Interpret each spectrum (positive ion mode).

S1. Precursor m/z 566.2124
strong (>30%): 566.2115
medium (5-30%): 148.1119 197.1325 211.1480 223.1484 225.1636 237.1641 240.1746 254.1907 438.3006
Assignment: By mass alone: 148.1119 C10H14N+. Observed at 9.7 min.

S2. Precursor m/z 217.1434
strong (>30%): 97.1012 [C7H13+] 125.0961 [C8H13O+] 203.1276 [C10H19O4+]
medium (5-30%): 79.0543 [C6H7+] 83.0856 [C6H11+] 93.0699 [C7H9+] 107.0855 [C8H11+] 135.0804 [C9H11O+] 153.0909 [C9H13O2+] 157.1222 [C9H17O2+ from *CCCCCCCC(=O)OC]
Assignment: Likely Dimethyl azelate, COC(=O)CCCCCCCC(=O)OC (C11H20O4, [M+H]+). Class: Fatty Acyls. Confidence 0.71. Observed at 9.3 min.
Structure candidates for C11H20O4 [M+H]+, most likely first: 0.71 Dimethyl azelate, COC(=O)CCCCCCCC(=O)OC | 0.04 10-Methoxy-10-oxodecanoic acid, COC(=O)CCCCCCCCC(=O)O | 0.25 not listed

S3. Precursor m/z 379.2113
strong (>30%): 107.0855 [C8H11+] 133.1014 [C10H13+] 145.1009 [C11H13+] 171.1168 [C13H15+] 199.1114 [C14H15O+] 269.1533 [C18H21O2+] 283.1692 [C19H23O2+] 301.1799 [C19H25O3+] 329.1754 [C20H25O4+] 361.2029
Assignment: C21H31O6+; most likely C21H30O6 as [M+H]+. No structure assigned. Confidence 0.83. Observed at 8.9 min.

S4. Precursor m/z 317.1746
strong (>30%): 257.1532 [C17H21O2+] 299.1644 [C19H23O3+] 317.1740 [C19H25O4+ (precursor)]
medium (5-30%): 145.1012 [C11H13+] 183.1165 [C14H15+] 197.1325 [C15H17+] 211.1472 [C16H19+] 239.1437 [C17H19O+] 271.1689 [C18H23O2+] 299.2003
Assignment: C19H25O4+; most likely C19H24O4 as [M+H]+. No structure assigned. Confidence 0.72. Observed at 9.3 min.

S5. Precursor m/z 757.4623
strong (>30%): 697.4424 [C40H61N2O8+] 757.4633 [C42H65N2O10+ (precursor)]
medium (5-30%): 679.4316 [C40H59N2O7+] 739.4520 [C42H63N2O9+]
weak (<5%): 93.0699 98.0964 [C6H12N+] 112.1120 [C7H14N+] 248.2011 [C16H26NO+] 643.4120 [C40H55N2O5+] 661.4224 [C40H57N2O6+]
Assignment: C42H65N2O10+; most likely C42H64N2O10 as [M+H]+. No structure assigned. Confidence 0.73. Observed at 9.5 min.
Structure candidates for C42H64N2O10 [M+H]+, most likely first: 0.05 CNCCNCC1(O)C2OC(=O)C=C2C2C(CC3(O)C2(C)CCC2C3(O)CC3CC(C(C)C4CCCC4)CCC4C(O)CCC2(C=O)C34OC(C)=O)C1O (in silico) | 0.03 CNCCNCC1(O)C2OC(=O)C=C2C2C(CC3(OC(C)=O)C2(C)CCC2C3(O)CC3CC(C(C)C4CCCC4)CCC4C(O)CCC2(C=O)C34O)C1O (in silico) | 0.03 CNCCNCC1(O)C2OC(=O)C=C2C2C(CC3(O)C2(C)CCC2C3(O)CC3CC(C(C)C4CCCC4)CCC4C(OC(C)=O)CCC2(C=O)C34O)C1O (in silico) | 0.89 not listed

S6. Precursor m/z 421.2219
strong (>30%): 93.0699 [C7H9+] 94.0649 95.0855 [C7H11+] 107.0856 [C8H11+] 119.0854 [C9H11+] 123.0803 [C8H11O+] 133.1008 [C10H13+] 145.1011 [C11H13+] 262.2529 403.2143
Assignment: The ion is C23H33O7+. This scan alone may not settle the call. Confidence 0.96. Observed at 8.8 min.

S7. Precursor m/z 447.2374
strong (>30%): 93.0698 [C7H9+] 107.0857 [C8H11+] 109.0650 [C7H9O+] 109.1012 [C8H13+] 119.0856 [C9H11+] 121.1012 [C9H13+] 123.0805 [C8H11O+] 133.1012 [C10H13+] 145.1015 [C11H13+] 159.0805 [C11H11O+]
Assignment: C25H35O7+; most likely C25H34O7 as [M+H]+. No structure assigned. Confidence 0.83. Observed at 9.1 min.
Structure candidates for C25H34O7 [M+H]+, most likely first: 0.15 Atranone B, COC1=C(C(C)C)C2CC=C(C)C3OC(C)(O)C4C(=O)OC(=C(C)CCC2(C)OC1=O)C34 | 0.10 Atranone U, COC1(C)OC2C(C)=CCC3=C(C(C)C)C(O)C(=O)OC3(C)CCC(C)=C3OC(=O)C1C32 | 0.03 Hericinoid C, CC(C)C12CCC3(C)CCC4(C)C5OC6OCC7(O)OC8OC7C6(O)C5C8=CCC4C31O2 | 0.72 not listed

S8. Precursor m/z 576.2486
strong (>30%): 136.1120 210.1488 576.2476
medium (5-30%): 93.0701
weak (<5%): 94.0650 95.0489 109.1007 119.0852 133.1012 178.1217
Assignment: Candidate ion formulas, none certain: C35H34N3O5+ (91% of fragment height). By mass alone: 136.1120 C9H14N+, 93.0701 C7H9+. Observed at 8.9 min.

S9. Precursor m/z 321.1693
strong (>30%): 145.1012 [C11H13+] 173.0960 [C12H13O+] 187.1116 [C13H15O+] 201.0908 [C13H13O2+] 201.1272 [C14H17O+] 229.0857 243.1377 [C16H19O2+] 261.1479 [C16H21O3+] 289.1439 [C17H21O4+] 321.1691 [C18H25O5+ (precursor)]
Assignment: The ion is C18H25O5+. Confidence 0.99. Observed at 9.1 min.

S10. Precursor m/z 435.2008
strong (>30%): 235.0963 [C13H15O4+] 435.1989 [C23H31O8+ (precursor)]
medium (5-30%): 81.0700 [C6H9+] 107.0854 [C8H11+] 109.1013 [C8H13+] 119.0858 [C9H11+] 133.1013 [C10H13+] 135.0803 [C9H11O+] 157.1011 [C12H13+] 247.0961 [C14H15O4+]
Assignment: Tentative composition C23H31O8+. Confidence 0.81. Observed at 8.8 min.

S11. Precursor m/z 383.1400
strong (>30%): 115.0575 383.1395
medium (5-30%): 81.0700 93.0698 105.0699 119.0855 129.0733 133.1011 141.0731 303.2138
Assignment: Candidate ion formulas, none certain: C20H32BrS+ (100% of fragment height). By mass alone: 133.1011 C10H13+, 119.0855 C9H11+, 105.0699 C8H9+, 93.0698 C7H9+, 81.0700 C6H9+. Observed at 8.8 min.

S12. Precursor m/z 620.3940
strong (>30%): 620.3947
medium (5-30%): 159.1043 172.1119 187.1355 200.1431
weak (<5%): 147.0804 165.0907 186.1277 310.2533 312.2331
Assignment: Candidate ion formulas, none certain: C38H54NO6+ (92% of fragment height). Assuming C38H54NO6+: fragment formulas: 312.2331 C21H30NO+, 310.2533 C22H32N+, 200.1431 C14H18N+, 186.1277 C13H16N+, 172.1119 C12H14N+, 165.0907 C10H13O2+, 147.0804 C10H11O+. Observed at 9.4 min.

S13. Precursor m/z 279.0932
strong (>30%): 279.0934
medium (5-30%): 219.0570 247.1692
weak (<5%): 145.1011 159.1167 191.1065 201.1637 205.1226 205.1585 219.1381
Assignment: The ion is C18H16OP+. Observed at 9.2 min.

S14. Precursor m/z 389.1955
strong (>30%): 87.0262 101.0419 127.0572 157.1010 [C12H13+] 389.1960 [C22H29O6+ (precursor)]
medium (5-30%): 81.0701 [C6H9+] 93.0698 [C7H9+] 169.1026 311.1640 [C20H23O3+] 371.1855 [C22H27O5+]
Assignment: The ion is C22H29O6+. Confidence 1.00. Observed at 8.7 min.

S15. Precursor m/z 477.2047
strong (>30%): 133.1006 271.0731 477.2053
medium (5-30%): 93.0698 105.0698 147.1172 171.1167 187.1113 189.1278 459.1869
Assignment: By mass alone: 171.1167 C13H15+, 147.1172 C11H15+, 105.0698 C8H9+, 93.0698 C7H9+. Observed at 9.0 min.

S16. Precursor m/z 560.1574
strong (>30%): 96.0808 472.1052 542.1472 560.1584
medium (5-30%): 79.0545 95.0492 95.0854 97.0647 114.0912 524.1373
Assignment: Candidate ion formulas, none certain: C27H30NO10S+ (100% of fragment height); C18H35KNO16+ (100% of fragment height). Assuming C27H30NO10S+: main product ions: 542.1472 C27H28NO9S+, 524.1373 C27H26NO8S+, 472.1052 C23H22NO8S+, 114.0912 C6H12NO+, 97.0647 C6H9O+, 96.0808 C6H10N+, 95.0854 C7H11+, 95.0492 C6H7O+, 79.0545 C6H7+. Precursor loses H2O to 542.1472, 2 H2O to 524.1373. Observed at 9.4 min.

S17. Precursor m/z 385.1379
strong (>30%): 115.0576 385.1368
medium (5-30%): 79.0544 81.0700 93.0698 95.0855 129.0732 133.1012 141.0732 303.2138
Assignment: By mass alone: 133.1012 C10H13+, 95.0855 C7H11+, 93.0698 C7H9+, 81.0700 C6H9+, 79.0544 C6H7+. Observed at 8.8 min.

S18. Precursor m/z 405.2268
strong (>30%): 95.0853 [C7H11+] 107.0854 [C8H11+] 119.0857 [C9H11+] 121.1013 [C9H13+] 131.0858 [C10H11+] 145.1017 [C11H13+] 159.1170 [C12H15+] 171.1172 [C13H15+] 327.1958 [C21H27O3+] 405.2285 [C23H33O6+ (precursor)]
Assignment: C23H33O6+; most likely C23H32O6 as [M+H]+. No structure assigned. Confidence 0.84. Observed at 9.6 min.

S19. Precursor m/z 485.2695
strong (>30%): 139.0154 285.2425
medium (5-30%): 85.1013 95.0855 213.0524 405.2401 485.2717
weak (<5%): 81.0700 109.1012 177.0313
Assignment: By mass alone: 95.0855 C7H11+, 85.1013 C6H13+. Observed at 9.7 min.

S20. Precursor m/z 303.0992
strong (>30%): 207.1016 [C12H15O3+] 225.1113 [C12H17O4+] 267.1225
medium (5-30%): 95.0854 [C7H11+] 147.0803 [C10H11O+] 165.0909 [C10H13O2+] 193.0859 [C11H13O3+] 235.0964 [C13H15O4+] 243.1380 285.1850
Assignment: C15H20KO4+; most likely C15H20O4 as [M+K]+. No structure assigned. This scan alone may not settle the call. Confidence 0.86. Observed at 9.7 min.

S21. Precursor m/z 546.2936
strong (>30%): 285.2425 [C17H33O3+]
medium (5-30%): 81.0701 [C6H9+] 85.1013 [C6H13+] 95.0855 [C7H11+] 109.1012 [C8H13+] 123.1168 [C9H15+] 211.2057 [C14H27O+] 229.2161 [C14H29O2+] 303.2531 [C17H35O4+]
weak (<5%): 111.1167 [C8H15+]
Assignment: A weak lead: SQMG 14:0, C23H44O11S, [M+NH4]+. Confidence 0.67. Observed at 9.6 min.

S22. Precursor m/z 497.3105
strong (>30%): 109.1012 [C8H13+]
medium (5-30%): 81.0699 [C6H9+] 93.0699 [C7H9+] 95.0491 [C6H7O+] 107.0854 [C8H11+] 109.0649 [C7H9O+] 121.1011 [C9H13+] 135.0803 [C9H11O+] 155.0703 [C8H11O3+] 159.1168 [C12H15+]
Assignment: C27H45O8+; most likely C27H44O8 as [M+H]+. No structure assigned. Confidence 0.84. Observed at 9.7 min.

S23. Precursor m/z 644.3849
strong (>30%): 285.2425 [C17H33O3+]
medium (5-30%): 81.0702 [C6H9+] 85.0284 [C4H5O2+] 91.0391 [C3H7O3+] 95.0856 [C7H11+] 97.0285 [C5H5O2+] 109.1013 [C8H13+] 145.0494 [C6H9O4+] 211.2054 [C14H27O+] 303.2530 [C17H35O4+]
Assignment: Tentative composition C29H58NO14+. Observed at 9.6 min.

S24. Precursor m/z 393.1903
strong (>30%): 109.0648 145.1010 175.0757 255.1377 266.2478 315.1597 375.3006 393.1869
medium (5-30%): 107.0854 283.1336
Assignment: By mass alone: 145.1010 C11H13+, 109.0648 C7H9O+, 107.0854 C8H11+. Observed at 8.9 min.

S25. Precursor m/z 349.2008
strong (>30%): 107.0856 [C8H11+] 145.1011 [C11H13+] 229.1229 [C15H17O2+] 257.1542 [C17H21O2+] 271.1677 285.1847 [C19H25O2+] 303.1956 [C19H27O3+] 317.1748 [C19H25O4+] 331.1903 [C20H27O4+] 349.2005 [C20H29O5+ (precursor)]
Assignment: C20H29O5+; most likely C20H28O5 as [M+H]+. No structure assigned. Confidence 0.87. Observed at 9.3 min.

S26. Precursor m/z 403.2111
strong (>30%): 287.2041 403.2126 [C23H31O6+ (precursor)]
medium (5-30%): 107.0856 [C8H11+] 119.0856 [C9H11+] 121.1010 [C9H13+] 145.1012 [C11H13+] 157.1012 [C12H13+] 159.1170 [C12H15+] 325.1804 [C21H25O3+] 371.1841 [C22H27O5+]
Assignment: The ion is C23H31O6+. Confidence 0.96. Observed at 9.6 min.

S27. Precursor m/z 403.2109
strong (>30%): 81.0701 [C6H9+] 107.0853 [C8H11+] 109.0647 [C7H9O+] 112.1120 119.0855 [C9H11+] 131.0858 [C10H11+] 145.1008 [C11H13+] 385.2006 [C23H29O5+] 403.2111 [C23H31O6+ (precursor)]
medium (5-30%): 133.1011 [C10H13+]
Assignment: C23H31O6+; most likely C23H30O6 as [M+H]+. No structure assigned. Confidence 0.84. Observed at 9.1 min.
Structure candidates for C23H30O6 [M+H]+, most likely first: 0.29 Cortisone acetate, CC(=O)OCC(=O)C1(O)CCC2C3CCC4=CC(=O)CCC4(C)C3C(=O)CC21C | 0.03 C=CCC1OC(=O)C2=C1C1CC3OC34C(O)C(C(C)C)C(O)C3OC34C1(C)CC2 | 0.68 not listed

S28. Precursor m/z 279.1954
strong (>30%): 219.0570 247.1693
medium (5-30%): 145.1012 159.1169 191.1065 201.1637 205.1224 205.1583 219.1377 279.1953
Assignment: The ion is C17H27O3+. This scan alone may not settle the call. Observed at 9.2 min.

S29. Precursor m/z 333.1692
strong (>30%): 171.1169 [C13H15+] 185.1322 [C14H17+] 213.1273 [C15H17O+] 227.1430 [C16H19O+] 255.1378 [C17H19O2+] 273.1483 [C17H21O3+] 301.1436 [C18H21O4+] 315.1586 [C19H23O4+] 315.1955 333.1692 [C19H25O5+ (precursor)]
Assignment: The ion is C19H25O5+. Confidence 1.00. Observed at 8.7 min.

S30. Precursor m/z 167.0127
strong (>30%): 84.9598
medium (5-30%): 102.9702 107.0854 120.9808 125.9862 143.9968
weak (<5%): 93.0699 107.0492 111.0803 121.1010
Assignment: Likely inorganic or metal-containing ion. Confidence 0.80. Observed at 9.5 min.

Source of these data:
Source given for the study: environmental samples
Acquired on: Q Exactive
Extract: solid phase extraction (PPL), methanol
Method: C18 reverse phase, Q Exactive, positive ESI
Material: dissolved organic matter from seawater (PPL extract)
Title: Lab ETNP 2017 and 2018
Accession: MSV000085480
